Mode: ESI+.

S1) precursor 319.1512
- 319.151[74] = C14H19N6O3+ (precursor)
- 303.127[11]
- 302.124[53] = C14H16N5O3+
- 301.143[2]
- 284.113[6] = C14H14N5O2+
- 278.132[17]
- 277.129[100] = C13H17N4O3+
- 260.125[3]
- 259.119[22] = C13H15N4O2+
- 234.123[2]
- 233.140[7] = C12H17N4O+
- 231.076[10] = C12H11N2O3+
- 187.087[2]
- 132.044[3]
- 111.055[3]
- 86.096[2]
- 70.065[2]
- 60.056[2]
Which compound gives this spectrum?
Ion formula probably C14H19N6O3+. Eluted at 1.6 min.

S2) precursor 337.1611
- 319.155[1]
- 260.103[2]
- 252.135[3]
- 239.136[3]
- 235.127[15]
- 234.124[100] = C12H16N3O2+
- 140.068[1]
- 129.102[1]
- 123.079[2]
- 120.081[1]
- 116.071[1]
- 110.071[1]
- 86.097[3]
- 86.035[13]
- 84.081[4]
- 72.081[2]
- 70.065[3]
- 60.056[4]
Best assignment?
Ion formula probably C14H21N6O4+. This ion alone may not settle the call. Eluted at 1.6 min.

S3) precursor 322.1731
- 322.173[83] = C14H25N3NaO4+ (precursor)
- 304.129[27]
- 279.134[42]
- 264.134[24]
- 225.121[35] = C9H18N2NaO3+
- 156.077[26] = C6H10N3O2+
- 138.053[18] = C5H9NNaO2+
- 130.086[16] = C6H12NO2+
- 129.102[19] = C6H13N2O+
- 127.087[32] = C6H11N2O+
- 116.071[23] = C5H10NO2+
- 111.044[18] = C6H7O2+
- 110.071[24] = C5H8N3+
- 86.097[60] = C5H12N+
- 84.081[62] = C5H10N+
- 72.081[37] = C4H10N+
- 70.065[67] = C4H8N+
- 60.056[100]
Annotation?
Ion formula probably C14H25N3NaO4+. Eluted at 1.6 min.

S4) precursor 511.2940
- 511.292[100] = C28H39N4O5+ (precursor)
- 494.266[16] = C28H36N3O5+
- 437.208[16] = C25H29N2O5+
- 331.129[18] = C17H19N2O5+
- 254.081[12] = C15H12NO3+
- 213.124[13] = C10H17N2O3+
- 136.076[9] = C8H10NO+
- 129.139[60] = C7H17N2+
- 129.102[5] = C6H13N2O+
- 116.070[19] = C5H10NO2+
- 112.112[74] = C7H14N+
- 110.071[5] = C5H8N3+
- 86.097[11] = C5H12N+
- 85.028[15] = C4H5O2+
- 84.081[29] = C5H10N+
- 72.081[19] = C4H10N+
- 70.065[32] = C4H8N+
- 58.066[15] = C3H8N+
Which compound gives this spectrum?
Ion formula probably C28H39N4O5+. This ion alone may not settle the call. Eluted at 1.6 min.

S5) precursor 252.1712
- 252.172[25] = C13H22N3O2+ (precursor)
- 234.160[9] = C13H20N3O+
- 234.124[12]
- 211.164[14]
- 210.160[100] = C11H20N3O+
- 193.153[4]
- 193.134[12] = C11H17N2O+
- 192.149[35] = C11H18N3+
- 168.150[9] = C9H18N3+
- 162.055[7]
- 152.107[8] = C9H14NO+
- 151.123[16] = C9H15N2+
- 134.096[30] = C9H12N+
- 104.107[11] = C5H14NO+
- 86.097[20] = C5H12N+
- 84.081[10] = C5H10N+
- 72.081[6] = C4H10N+
- 70.065[4] = C4H8N+
What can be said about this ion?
Ion C13H22N3O2+, likely [M+H]+ of C13H21N3O2; structure open. A better scan would help confirm this. Eluted at 1.6 min.

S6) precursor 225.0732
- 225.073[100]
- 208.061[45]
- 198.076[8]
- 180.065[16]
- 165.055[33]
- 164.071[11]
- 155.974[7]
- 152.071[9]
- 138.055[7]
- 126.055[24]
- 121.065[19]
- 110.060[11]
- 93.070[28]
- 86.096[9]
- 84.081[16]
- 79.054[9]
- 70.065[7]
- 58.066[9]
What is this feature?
Low-mass fragments fit 93.070 C7H9+, 79.054 C6H7+, 70.065 C4H8N+, 58.066 C3H8N+. Commonly read as 70.065 (proline immonium), though other structures fit. Formula: undetermined. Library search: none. Eluted at 1.6 min.

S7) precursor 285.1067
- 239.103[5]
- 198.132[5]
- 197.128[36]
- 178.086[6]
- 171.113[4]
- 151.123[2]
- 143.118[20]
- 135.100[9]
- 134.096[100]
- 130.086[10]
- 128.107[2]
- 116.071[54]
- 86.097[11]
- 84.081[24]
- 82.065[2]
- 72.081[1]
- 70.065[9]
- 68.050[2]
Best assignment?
Tentative formulas, best first: C12H17N2O6+ 0.54. If right, neutral C12H16N2O6, [M+H]+. Under C12H17N2O6+: main product ions: 239.103 C11H15N2O4+, 197.128 C10H17N2O2+, 178.086 C10H12NO2+, 134.096 C9H12N+, 130.086 C6H12NO2+, 116.071 C5H10NO2+, 86.097 C5H12N+, 84.081 C5H10N+, 70.065 C4H8N+. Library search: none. Eluted at 1.6 min.

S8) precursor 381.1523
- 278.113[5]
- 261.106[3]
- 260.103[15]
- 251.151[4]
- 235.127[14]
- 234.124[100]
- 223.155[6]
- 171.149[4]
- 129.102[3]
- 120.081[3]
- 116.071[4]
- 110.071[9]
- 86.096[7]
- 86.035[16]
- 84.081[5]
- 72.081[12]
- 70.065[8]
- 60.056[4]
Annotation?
Low-mass fragments fit 86.096 C5H12N+, 84.081 C5H10N+, 72.081 C4H10N+, 70.065 C4H8N+. Formula: undetermined. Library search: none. Eluted at 1.6 min.

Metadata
Organism: Mus musculus
Acquired on: Q Exactive
Preparation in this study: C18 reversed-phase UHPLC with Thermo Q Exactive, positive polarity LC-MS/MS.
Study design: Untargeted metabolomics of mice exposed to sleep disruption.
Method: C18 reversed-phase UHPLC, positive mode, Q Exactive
Treatment: sleep disruption (group not specified)
Strain: C57BL/6N
Data set: ONR MouseStudy
Keywords: Sleep disruption
